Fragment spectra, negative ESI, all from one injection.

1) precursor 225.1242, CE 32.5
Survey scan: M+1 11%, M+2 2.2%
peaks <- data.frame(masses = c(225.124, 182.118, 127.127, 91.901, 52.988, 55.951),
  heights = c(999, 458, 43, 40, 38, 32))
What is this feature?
Ion formula probably C11H17N2O3-. RT = 89 s.
Peak assignments: 225.124: C11H17N2O3- precursor; 182.118: C10H16NO2- loss of HNCO
Possible structures for C11H18N2O3 [M-H]- (probability): pentobarbital, CCCC(C)C1(CC)C(=O)NC(=O)NC1=O: 32%; something else: 68%

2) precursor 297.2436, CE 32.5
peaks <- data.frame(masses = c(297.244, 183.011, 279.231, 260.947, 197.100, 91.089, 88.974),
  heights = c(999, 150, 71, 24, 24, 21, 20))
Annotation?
Composition C18H33O3-; not identified further. The spectrum may be mixed. RT = 90 s

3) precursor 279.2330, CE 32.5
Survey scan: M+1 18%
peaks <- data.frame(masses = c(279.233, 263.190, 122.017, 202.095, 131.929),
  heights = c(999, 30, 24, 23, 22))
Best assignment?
Ion formula probably C18H31O2-. RT = 90 s

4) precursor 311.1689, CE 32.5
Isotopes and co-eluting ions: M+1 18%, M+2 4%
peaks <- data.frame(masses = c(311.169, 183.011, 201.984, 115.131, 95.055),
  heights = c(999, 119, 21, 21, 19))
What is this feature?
[M-H]- of C17H28O3S; a weak lead is C11-LAS, CCCCCCC(CCCC)c1ccc(S(=O)(=O)O)cc1 or something close to it. RT = 94 s.
Peak assignments: 311.169: C17H27O3S- precursor; 183.011: C8H7O3S-
Possible structures for C17H28O3S [M-H]- (probability): C11-LAS, CCCCCCC(CCCC)c1ccc(S(=O)(=O)O)cc1: 35%; 4-undecan-3-ylbenzenesulfonic acid, CCCCCCCCC(CC)c1ccc(S(=O)(=O)O)cc1: 6%; something else: 59%

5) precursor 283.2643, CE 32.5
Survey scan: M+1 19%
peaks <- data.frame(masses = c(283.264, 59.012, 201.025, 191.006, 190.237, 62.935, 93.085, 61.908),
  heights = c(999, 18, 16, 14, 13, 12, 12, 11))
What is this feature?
Ion C18H35O2-, likely [M-H]- of C18H36O2; structure open. RT = 95 s

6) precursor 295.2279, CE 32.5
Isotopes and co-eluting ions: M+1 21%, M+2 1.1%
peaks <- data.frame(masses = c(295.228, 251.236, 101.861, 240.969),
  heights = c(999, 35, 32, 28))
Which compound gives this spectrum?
Ion C18H31O3-, likely [M-H]- of C18H32O3; structure open. RT = 97 s

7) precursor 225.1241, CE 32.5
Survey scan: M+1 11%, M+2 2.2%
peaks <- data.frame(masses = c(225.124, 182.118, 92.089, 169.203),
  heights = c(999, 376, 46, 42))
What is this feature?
Ion formula probably C11H17N2O3-. RT = 97 s.
Peak assignments: 225.124: C11H17N2O3- precursor; 182.118: C10H16NO2- loss of HNCO
Possible structures for C11H18N2O3 [M-H]- (probability): pentobarbital, CCCC(C)C1(CC)C(=O)NC(=O)NC1=O: 27%; something else: 73%

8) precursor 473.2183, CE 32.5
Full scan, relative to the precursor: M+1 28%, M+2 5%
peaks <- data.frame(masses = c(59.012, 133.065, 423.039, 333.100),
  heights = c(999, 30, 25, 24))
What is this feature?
Ion formula probably C26H33O8-. Much of the strong signal is not assigned to this ion. RT = 98 s

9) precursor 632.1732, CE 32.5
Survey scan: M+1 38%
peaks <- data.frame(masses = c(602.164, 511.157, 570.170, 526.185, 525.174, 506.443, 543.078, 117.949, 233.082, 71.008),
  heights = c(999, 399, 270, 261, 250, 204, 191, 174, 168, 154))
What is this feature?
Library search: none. Ranked ion formulas (unconfirmed): C26H35NO15P- (score 0.14, explains 76%). RT = 101 s

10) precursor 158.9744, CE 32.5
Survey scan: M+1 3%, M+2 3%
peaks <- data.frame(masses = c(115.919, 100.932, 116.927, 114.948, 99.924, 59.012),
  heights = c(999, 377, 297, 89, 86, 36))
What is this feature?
Likely inorganic or metal-containing ion. RT = 101 s

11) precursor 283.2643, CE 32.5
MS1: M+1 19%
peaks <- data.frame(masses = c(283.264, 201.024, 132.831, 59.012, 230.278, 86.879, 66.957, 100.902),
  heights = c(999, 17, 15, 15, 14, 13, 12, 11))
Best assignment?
Ion C18H35O2-, likely [M-H]- of C18H36O2; structure open. RT = 104 s

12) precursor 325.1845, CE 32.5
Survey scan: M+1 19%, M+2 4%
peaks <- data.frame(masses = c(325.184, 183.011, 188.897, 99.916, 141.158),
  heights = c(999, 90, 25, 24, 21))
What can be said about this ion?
Ion C18H29O3S-, likely [M-H]- of C18H30O3S; structure open. Class: Benzene and substituted derivatives. RT = 105 s.
Peak assignments: 325.184: C18H29O3S- precursor; 183.011: C8H7O3S-
Possible structures for C18H30O3S [M-H]- (probability): Dodecylbenzenesulfonic acid, CCCCCCCCCCCCc1ccc(S(=O)(=O)O)cc1: 30%; 2-dodecylbenzenesulfonic acid, CCCCCCCCCCCCc1ccccc1S(=O)(=O)O: 8%; 4-dodecan-3-ylbenzenesulfonic acid, CCCCCCCCCC(CC)c1ccc(S(=O)(=O)O)cc1: 8%; something else: 54%

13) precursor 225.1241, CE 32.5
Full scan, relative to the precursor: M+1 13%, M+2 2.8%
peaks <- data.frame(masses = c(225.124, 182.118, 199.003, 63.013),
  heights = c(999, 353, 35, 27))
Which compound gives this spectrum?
Ion formula probably C11H17N2O3-. RT = 105 s.
Peak assignments: 225.124: C11H17N2O3- precursor; 182.118: C10H16NO2- loss of HNCO
Possible structures for C11H18N2O3 [M-H]- (probability): pentobarbital, CCCC(C)C1(CC)C(=O)NC(=O)NC1=O: 32%; something else: 68%

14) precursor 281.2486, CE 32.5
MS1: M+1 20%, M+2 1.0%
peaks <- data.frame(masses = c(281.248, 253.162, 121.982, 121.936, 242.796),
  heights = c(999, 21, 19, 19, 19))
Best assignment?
Ion C18H33O2-, likely [M-H]- of C18H34O2; structure open. RT = 106 s

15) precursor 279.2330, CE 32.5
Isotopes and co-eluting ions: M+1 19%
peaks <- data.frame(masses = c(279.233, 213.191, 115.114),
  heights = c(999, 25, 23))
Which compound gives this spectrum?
Ion formula probably C18H31O2-. A better scan would help confirm this. RT = 107 s

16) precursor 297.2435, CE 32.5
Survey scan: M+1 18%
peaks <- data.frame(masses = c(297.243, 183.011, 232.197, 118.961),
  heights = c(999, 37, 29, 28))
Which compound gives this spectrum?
Composition C18H33O3-; not identified further. RT = 110 s

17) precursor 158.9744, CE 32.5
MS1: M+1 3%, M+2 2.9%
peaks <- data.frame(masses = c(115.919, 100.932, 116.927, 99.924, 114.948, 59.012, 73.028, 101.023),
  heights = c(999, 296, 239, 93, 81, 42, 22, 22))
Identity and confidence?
Likely inorganic or metal-containing ion. RT = 110 s

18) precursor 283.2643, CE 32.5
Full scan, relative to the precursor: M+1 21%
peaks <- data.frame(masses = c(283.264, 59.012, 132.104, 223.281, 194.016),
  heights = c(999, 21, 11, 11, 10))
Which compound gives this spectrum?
Ion C18H35O2-, likely [M-H]- of C18H36O2; structure open. RT = 112 s

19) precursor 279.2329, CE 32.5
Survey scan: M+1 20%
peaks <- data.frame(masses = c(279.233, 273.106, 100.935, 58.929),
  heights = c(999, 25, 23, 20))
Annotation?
Ion formula probably C18H31O2-. May be an in-source fragment. RT = 116 s

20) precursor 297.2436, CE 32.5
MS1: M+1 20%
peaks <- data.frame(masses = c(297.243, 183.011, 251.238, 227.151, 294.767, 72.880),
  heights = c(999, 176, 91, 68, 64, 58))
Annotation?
Composition C18H33O3-; not identified further. May be an in-source fragment. RT = 118 s

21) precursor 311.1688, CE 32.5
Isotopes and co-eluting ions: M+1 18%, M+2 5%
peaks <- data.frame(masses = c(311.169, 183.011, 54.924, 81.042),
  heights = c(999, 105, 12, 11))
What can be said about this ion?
Likely C11-LAS, CCCCCCC(CCCC)c1ccc(S(=O)(=O)O)cc1 or a close isomer (C17H28O3S, [M-H]-). Class: Benzene and substituted derivatives. RT = 119 s.
Peak assignments: 311.169: C17H27O3S- precursor; 183.011: C8H7O3S-
Possible structures for C17H28O3S [M-H]- (probability): C11-LAS, CCCCCCC(CCCC)c1ccc(S(=O)(=O)O)cc1: 24%; 4-undecan-3-ylbenzenesulfonic acid, CCCCCCCCC(CC)c1ccc(S(=O)(=O)O)cc1: 14%; 4-undecylbenzenesulfonic acid, CCCCCCCCCCCc1ccc(S(=O)(=O)O)cc1: 4%; something else: 58%

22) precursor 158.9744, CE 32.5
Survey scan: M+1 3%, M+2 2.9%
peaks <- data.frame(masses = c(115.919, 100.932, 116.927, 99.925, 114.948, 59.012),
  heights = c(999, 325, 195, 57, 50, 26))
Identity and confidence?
Likely inorganic or metal-containing ion. RT = 119 s

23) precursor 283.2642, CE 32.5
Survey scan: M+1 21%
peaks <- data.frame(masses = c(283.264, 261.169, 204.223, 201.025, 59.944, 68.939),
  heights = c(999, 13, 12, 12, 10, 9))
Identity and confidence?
Ion formula probably C18H35O2-. RT = 121 s

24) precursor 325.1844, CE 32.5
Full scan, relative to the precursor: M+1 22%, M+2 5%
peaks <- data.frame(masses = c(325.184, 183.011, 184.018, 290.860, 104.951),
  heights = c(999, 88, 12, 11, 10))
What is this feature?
[M-H]- of C18H30O3S; a weak lead is Dodecylbenzenesulfonic acid, CCCCCCCCCCCCc1ccc(S(=O)(=O)O)cc1 or something close to it. Class: Benzene and substituted derivatives. RT = 123 s.
Peak assignments: 325.184: C18H29O3S- precursor; 184.018: C8H8O3S-•; 183.011: C8H7O3S-
Possible structures for C18H30O3S [M-H]- (probability): Dodecylbenzenesulfonic acid, CCCCCCCCCCCCc1ccc(S(=O)(=O)O)cc1: 44%; 4-dodecan-3-ylbenzenesulfonic acid, CCCCCCCCCC(CC)c1ccc(S(=O)(=O)O)cc1: 11%; 2-dodecylbenzenesulfonic acid, CCCCCCCCCCCCc1ccccc1S(=O)(=O)O: 3%; something else: 42%

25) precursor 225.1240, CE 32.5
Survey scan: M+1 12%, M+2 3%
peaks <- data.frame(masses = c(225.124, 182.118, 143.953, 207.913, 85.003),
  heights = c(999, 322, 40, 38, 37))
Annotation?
Ion formula probably C11H17N2O3-. RT = 123 s.
Peak assignments: 225.124: C11H17N2O3- precursor; 182.118: C10H16NO2- loss of HNCO
Possible structures for C11H18N2O3 [M-H]- (probability): pentobarbital, CCCC(C)C1(CC)C(=O)NC(=O)NC1=O: 44%; something else: 56%

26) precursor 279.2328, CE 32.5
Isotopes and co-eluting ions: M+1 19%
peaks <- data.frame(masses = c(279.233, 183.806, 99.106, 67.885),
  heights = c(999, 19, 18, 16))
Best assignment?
Ion formula probably C18H31O2-. May be an in-source fragment. RT = 124 s

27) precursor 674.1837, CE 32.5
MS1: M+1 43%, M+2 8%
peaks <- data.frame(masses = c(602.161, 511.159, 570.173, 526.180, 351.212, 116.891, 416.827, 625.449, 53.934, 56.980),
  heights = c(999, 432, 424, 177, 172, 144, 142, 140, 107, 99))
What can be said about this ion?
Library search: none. Ranked ion formulas (unconfirmed): C30H32N3O15- (score 0.56, explains 64%). If right, neutral C30H33N3O15, [M-H]-. Under C30H32N3O15-: fragments: 602.161 C27H28N3O13-, 511.159 C27H27O10-. RT = 125 s

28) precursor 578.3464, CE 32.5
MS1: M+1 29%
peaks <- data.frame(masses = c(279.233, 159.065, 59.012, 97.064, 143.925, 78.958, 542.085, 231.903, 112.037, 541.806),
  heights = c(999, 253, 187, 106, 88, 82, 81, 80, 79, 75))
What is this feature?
Tentatively the lipid LPC 18:2 (C26H50NO7P, [M+CH3COO]-). A better scan would help confirm this. RT = 126 s.
Peak assignments: 279.233: C18H31O2-; 159.065: C7H11O4-

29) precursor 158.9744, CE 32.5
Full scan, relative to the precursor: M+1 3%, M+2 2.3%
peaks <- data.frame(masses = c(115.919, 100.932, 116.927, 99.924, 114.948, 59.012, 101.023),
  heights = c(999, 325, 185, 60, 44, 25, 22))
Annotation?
Likely inorganic or metal-containing ion. RT = 128 s

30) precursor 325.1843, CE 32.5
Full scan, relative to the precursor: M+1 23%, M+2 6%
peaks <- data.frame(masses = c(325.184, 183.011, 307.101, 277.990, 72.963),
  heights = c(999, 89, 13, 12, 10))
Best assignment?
Ion C18H29O3S-, likely [M-H]- of C18H30O3S; structure open. RT = 131 s.
Peak assignments: 325.184: C18H29O3S- precursor; 183.011: C8H7O3S-
Possible structures for C18H30O3S [M-H]- (probability): Dodecylbenzenesulfonic acid, CCCCCCCCCCCCc1ccc(S(=O)(=O)O)cc1: 30%; 4-dodecan-3-ylbenzenesulfonic acid, CCCCCCCCCC(CC)c1ccc(S(=O)(=O)O)cc1: 15%; 2-dodecylbenzenesulfonic acid, CCCCCCCCCCCCc1ccccc1S(=O)(=O)O: 5%; something else: 50%

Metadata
Species: Homo sapiens
MS platform: Thermo Q Exactive Orbitrap
Study design: Untargeted lipidomics of whole blood from patients with maple syrup urine disease (MSUD), MSUD patients after liver transplantation, and healthy controls. The study asks how blood lipid profiles differ between these groups.
Extract: methanol
Clinical group: healthy control
Material: whole blood
Method: reversed-phase C18, negative mode
Sample: sample source: Whole blood
Dataset: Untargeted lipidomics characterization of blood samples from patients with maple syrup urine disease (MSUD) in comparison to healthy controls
